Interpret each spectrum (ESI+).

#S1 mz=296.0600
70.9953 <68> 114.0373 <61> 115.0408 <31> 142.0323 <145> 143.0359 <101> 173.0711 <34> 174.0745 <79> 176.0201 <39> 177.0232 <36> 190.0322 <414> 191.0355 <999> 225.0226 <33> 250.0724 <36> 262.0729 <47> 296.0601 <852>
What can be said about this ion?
Not annotated. It comes off at 4.7 min.

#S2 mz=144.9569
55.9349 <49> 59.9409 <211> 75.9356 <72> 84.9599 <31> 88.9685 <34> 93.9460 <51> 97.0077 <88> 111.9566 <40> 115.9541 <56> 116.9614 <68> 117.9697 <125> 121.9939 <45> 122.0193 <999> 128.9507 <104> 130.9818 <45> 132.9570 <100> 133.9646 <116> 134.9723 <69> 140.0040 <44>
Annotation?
Likely inorganic or metal-containing ion. Estimated probability 0.80. It comes off at 0.3 min.

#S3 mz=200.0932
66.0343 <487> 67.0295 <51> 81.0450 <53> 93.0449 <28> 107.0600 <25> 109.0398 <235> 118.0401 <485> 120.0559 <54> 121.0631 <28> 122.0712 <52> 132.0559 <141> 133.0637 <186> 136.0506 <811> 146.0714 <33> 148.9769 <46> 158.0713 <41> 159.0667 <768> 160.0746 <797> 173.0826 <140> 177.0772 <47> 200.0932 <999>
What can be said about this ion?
The ion is C10H10N5+. Estimated probability 0.93. It comes off at 9.5 min.
Assigned peaks: 66.0343 = C4H4N+ | 67.0295 = C3H3N2+ | 81.0450 = C4H5N2+ | 118.0401 = C6H4N3+ (C4H6N2 lost) | 120.0559 = C6H6N3+ (C4H4N2 lost) | 122.0712 = C6H8N3+ (C4H2N2 lost) | 132.0559 = C7H6N3+ (C3H4N2 lost) | 133.0637 = C7H7N3+• | 146.0714 = C8H8N3+ (C2H2N2 lost) | 158.0713 = C9H8N3+ (CH2N2 lost) | 159.0667 = C8H7N4+ (C2H3N lost) | 160.0746 = C8H8N4+• | 173.0826 = C9H9N4+ (HCN lost) | 200.0932 = C10H10N5+ precursor

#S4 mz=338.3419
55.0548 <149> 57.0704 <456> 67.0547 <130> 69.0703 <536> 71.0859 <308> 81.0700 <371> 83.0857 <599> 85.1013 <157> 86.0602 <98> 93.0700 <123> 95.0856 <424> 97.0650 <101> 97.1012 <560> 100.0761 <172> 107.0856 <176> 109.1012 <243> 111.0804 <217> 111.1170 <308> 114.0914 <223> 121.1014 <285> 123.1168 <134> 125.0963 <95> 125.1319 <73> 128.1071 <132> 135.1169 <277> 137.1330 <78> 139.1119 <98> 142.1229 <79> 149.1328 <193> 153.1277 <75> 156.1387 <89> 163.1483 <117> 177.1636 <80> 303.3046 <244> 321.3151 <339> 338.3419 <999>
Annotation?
C22H44NO+; most likely C22H43NO as [M+H]+. No structure assigned. Estimated probability 0.95. It comes off at 7.6 min.
Assigned peaks: 55.0548 = C4H7+ | 57.0704 = C4H9+ | 67.0547 = C5H7+ | 69.0703 = C5H9+ | 71.0859 = C5H11+ | 81.0700 = C6H9+ | 83.0857 = C6H11+ | 85.1013 = C6H13+ | 86.0602 = C4H8NO+ | 93.0700 = C7H9+ | 95.0856 = C7H11+ | 97.0650 = C6H9O+ | 97.1012 = C7H13+ | 100.0761 = C5H10NO+ | 107.0856 = C8H11+ | 109.1012 = C8H13+ | 111.0804 = C7H11O+ | 111.1170 = C8H15+ | 114.0914 = C6H12NO+ | 121.1014 = C9H13+ | 123.1168 = C9H15+ | 125.0963 = C8H13O+ | 125.1319 = C9H17+ | 128.1071 = C7H14NO+ | 135.1169 = C10H15+ | 137.1330 = C10H17+ | 139.1119 = C9H15O+ | 142.1229 = C8H16NO+ | 149.1328 = C11H17+ | 153.1277 = C10H17O+ | 156.1387 = C9H18NO+ | 163.1483 = C12H19+ | 177.1636 = C13H21+ | 303.3046 = C22H39+ (H2O + NH3 lost) | 321.3151 = C22H41O+ (NH3 lost) | 338.3419 = C22H44NO+ precursor

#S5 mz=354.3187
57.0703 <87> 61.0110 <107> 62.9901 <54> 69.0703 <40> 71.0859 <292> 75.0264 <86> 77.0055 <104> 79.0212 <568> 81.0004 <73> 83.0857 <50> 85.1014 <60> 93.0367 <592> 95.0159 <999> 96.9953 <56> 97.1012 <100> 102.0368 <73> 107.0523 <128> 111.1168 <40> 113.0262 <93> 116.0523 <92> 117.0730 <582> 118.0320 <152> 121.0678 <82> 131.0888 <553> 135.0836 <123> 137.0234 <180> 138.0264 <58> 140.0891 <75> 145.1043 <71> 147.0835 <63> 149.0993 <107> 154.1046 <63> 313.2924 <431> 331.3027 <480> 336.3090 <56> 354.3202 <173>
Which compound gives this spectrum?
Unassigned. It comes off at 8.5 min.

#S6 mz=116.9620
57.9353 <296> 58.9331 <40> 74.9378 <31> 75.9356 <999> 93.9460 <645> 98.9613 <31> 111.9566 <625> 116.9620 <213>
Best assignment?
Likely inorganic or metal-containing ion. Estimated probability 0.80. It comes off at 0.3 min.

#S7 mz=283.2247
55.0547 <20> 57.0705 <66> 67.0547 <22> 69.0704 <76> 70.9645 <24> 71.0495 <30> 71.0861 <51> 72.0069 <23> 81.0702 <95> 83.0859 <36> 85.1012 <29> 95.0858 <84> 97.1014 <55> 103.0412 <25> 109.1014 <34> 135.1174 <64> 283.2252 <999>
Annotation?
Not annotated. It comes off at 6.7 min.

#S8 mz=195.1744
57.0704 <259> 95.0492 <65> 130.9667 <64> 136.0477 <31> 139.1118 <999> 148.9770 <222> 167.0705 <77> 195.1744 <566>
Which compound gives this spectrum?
C13H23O+; most likely C13H22O as [M+H]+. No structure assigned. Estimated probability 0.81. It comes off at 6.0 min.
Assigned peaks: 57.0704 = C4H9+ | 95.0492 = C6H7O+ | 139.1118 = C9H15O+ (C4H8 lost) | 195.1744 = C13H23O+ precursor

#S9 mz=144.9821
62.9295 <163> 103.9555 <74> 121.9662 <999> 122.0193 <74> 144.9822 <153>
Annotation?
Likely inorganic or metal-containing ion. Estimated probability 0.80. It comes off at 8.0 min.

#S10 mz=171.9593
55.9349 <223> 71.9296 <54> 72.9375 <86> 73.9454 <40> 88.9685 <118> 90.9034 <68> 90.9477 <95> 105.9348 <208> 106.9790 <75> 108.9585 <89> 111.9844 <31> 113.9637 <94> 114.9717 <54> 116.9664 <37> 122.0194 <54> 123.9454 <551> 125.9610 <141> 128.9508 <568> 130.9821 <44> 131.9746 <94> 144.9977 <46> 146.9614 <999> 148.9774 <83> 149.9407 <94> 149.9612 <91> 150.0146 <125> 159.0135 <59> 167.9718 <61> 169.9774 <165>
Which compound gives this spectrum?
Likely inorganic or metal-containing ion. Estimated probability 0.65. It comes off at 0.4 min.

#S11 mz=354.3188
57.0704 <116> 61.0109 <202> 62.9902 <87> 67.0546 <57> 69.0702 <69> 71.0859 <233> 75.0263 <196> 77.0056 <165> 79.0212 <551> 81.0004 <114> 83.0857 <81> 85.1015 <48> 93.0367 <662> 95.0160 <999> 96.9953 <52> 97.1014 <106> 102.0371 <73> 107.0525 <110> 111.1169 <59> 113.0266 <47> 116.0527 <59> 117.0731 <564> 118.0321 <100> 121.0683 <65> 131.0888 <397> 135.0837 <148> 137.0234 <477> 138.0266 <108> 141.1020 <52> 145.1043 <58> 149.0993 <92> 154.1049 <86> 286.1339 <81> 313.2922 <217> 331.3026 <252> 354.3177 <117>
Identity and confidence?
Unassigned. It comes off at 7.8 min.

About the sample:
MS platform: Q Exactive
Run type: standard
Data set: Cheese culture extracts 20190516
MassIVE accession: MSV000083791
